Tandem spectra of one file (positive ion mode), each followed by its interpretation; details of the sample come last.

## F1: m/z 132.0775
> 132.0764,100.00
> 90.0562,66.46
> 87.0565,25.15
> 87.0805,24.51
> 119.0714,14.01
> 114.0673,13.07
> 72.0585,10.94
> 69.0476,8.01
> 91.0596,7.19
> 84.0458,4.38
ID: The ion is C4H10N3O2+. A better scan would help confirm this. Confidence 0.93. Retention time: 16 s.
Peak formulas, by exact mass: m/z 132.0764 C4H10N3O2+ precursor; m/z 114.0673 C4H8N3O+; m/z 90.0562 C3H8NO2+; m/z 87.0565 C3H7N2O+

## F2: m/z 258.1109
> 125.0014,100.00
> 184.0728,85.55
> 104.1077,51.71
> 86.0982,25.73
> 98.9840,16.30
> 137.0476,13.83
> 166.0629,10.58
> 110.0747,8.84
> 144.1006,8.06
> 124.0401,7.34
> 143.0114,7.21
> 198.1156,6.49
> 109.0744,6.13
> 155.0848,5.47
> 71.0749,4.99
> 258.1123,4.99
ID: The ion is C8H21NO6P+. A better scan would help confirm this. Confidence 0.97. Retention time: 18 s.
Peak formulas, by exact mass: m/z 258.1123 C8H21NO6P+ precursor; m/z 166.0629 C5H13NO3P+; m/z 155.0848 C5H16O3P+; m/z 143.0114 C2H8O5P+; m/z 137.0476 C7H7NO2+•; m/z 125.0014 C2H6O4P+; m/z 124.0401 C6H6NO2+; m/z 104.1077 C5H14NO+; m/z 98.9840 H4O4P+

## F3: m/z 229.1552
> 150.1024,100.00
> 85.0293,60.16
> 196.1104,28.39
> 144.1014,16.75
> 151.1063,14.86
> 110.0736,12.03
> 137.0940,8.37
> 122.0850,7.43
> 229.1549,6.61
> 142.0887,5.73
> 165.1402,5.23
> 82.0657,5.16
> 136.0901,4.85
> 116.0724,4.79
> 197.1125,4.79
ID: The ion is C11H21N2O3+. A better scan would help confirm this. Retention time: 47 s.

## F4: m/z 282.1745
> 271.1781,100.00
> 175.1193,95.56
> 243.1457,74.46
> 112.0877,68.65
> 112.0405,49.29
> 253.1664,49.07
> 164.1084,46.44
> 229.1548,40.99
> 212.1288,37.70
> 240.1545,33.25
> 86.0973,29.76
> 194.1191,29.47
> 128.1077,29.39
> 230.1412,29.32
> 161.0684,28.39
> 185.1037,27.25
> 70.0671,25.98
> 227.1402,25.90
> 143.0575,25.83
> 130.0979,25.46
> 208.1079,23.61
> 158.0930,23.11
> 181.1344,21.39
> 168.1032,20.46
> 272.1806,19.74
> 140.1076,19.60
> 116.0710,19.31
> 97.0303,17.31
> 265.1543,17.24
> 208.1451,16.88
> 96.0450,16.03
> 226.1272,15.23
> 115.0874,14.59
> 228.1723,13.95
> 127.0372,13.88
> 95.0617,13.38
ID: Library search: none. Formula: undetermined. Small ions: 95.0617 C5H7N2+, 86.0973 C5H12N+. Retention time: 192 s.

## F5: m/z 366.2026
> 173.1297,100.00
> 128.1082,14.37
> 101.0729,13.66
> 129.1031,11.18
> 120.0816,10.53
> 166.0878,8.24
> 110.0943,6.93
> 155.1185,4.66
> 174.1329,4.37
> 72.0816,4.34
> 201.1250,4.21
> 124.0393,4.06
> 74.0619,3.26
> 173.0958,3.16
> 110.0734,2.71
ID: Tentatively Thr-Val-Phe, CC(C)C(NC(=O)C(N)C(C)O)C(=O)NC(Cc1ccccc1)C(=O)O or a related isomer (C18H27N3O5, [M+H]+). Confidence 0.53. Retention time: 194 s.
Peak formulas, by exact mass: m/z 201.1250 C9H17N2O3+; m/z 173.1297 C8H17N2O2+; m/z 166.0878 C9H12NO2+; m/z 155.1185 C8H15N2O+; m/z 129.1031 C6H13N2O+; m/z 128.1082 C7H14NO+; m/z 124.0393 C6H6NO2+; m/z 120.0816 C8H10N+; m/z 72.0816 C4H10N+
Structure candidates for C18H27N3O5 [M+H]+, most likely first: 0.53 Thr-Val-Phe, CC(C)C(NC(=O)C(N)C(C)O)C(=O)NC(Cc1ccccc1)C(=O)O; 0.47 other

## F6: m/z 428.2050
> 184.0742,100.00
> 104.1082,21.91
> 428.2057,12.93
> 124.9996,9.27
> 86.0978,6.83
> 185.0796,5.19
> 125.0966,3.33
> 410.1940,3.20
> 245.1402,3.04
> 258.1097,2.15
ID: Likely the lipid LPC 9:1;O2 (C17H34NO9P, [M+H]+). Confidence 0.77. Retention time: 209 s.
Peak formulas, by exact mass: m/z 428.2057 C17H35NO9P+ precursor; m/z 184.0742 C5H15NO4P+; m/z 124.9996 C2H6O4P+; m/z 104.1082 C5H14NO+; m/z 86.0978 C5H12N+

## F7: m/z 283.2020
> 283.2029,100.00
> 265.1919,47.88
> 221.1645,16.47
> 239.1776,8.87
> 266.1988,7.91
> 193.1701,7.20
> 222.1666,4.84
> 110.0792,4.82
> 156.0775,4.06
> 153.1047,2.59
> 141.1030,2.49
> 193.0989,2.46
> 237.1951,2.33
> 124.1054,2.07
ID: C15H27N2O3+; most likely C15H26N2O3 as [M+H]+. No structure assigned. Confidence 0.76. Retention time: 209 s.
Peak formulas, by exact mass: m/z 283.2029 C15H27N2O3+ precursor; m/z 265.1919 C15H25N2O2+; m/z 239.1776 C13H23N2O2+; m/z 193.1701 C12H21N2+; m/z 141.1030 C7H13N2O+
Structure candidates for C15H26N2O3 [M+H]+, most likely first: 0.10 Cadiamine, OCC1CC(C2CCCC(O)=N2)CN2CCC(O)CC12; 0.03 O=C(O)CCCC1NCC2CCC[N+]3([O-])CCCC1C23; 0.87 other

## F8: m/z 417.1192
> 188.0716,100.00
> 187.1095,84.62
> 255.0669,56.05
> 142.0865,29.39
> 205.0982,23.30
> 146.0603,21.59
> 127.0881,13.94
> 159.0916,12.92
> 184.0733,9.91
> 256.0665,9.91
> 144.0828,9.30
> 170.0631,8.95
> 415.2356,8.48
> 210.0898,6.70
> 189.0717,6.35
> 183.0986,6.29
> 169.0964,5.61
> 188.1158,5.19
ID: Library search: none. Formula: undetermined. Losses from the precursor: C6H10O5 to 255.0669. Small ions: 127.0881 C6H11N2O+. Retention time: 211 s.

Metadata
Source given for the study: food metagenome
Instrument: maXis
This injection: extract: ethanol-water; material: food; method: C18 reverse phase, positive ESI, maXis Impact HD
Data set: GFOP - Food - Plate1-26;28
Keywords: Food, Global FoodOmics, GFOP, Beverage
